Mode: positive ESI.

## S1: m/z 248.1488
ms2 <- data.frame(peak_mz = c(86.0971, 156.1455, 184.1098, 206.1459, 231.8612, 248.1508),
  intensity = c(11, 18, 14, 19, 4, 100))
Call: Mass differences fit C6H10O5 to 86.0971. Fragments with one fitting formula: 86.0971 C5H12N+. Possible markers: 86.0971 (leucine or isoleucine immonium). Retention time: 1.8 min.

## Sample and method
Sample origin: Homo sapiens
Acquired on: maXis
Preparation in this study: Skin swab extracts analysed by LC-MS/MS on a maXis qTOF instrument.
Sample metadata: material: skin swab extract
Project: skin swabs
Tags: skin swabs, lesions
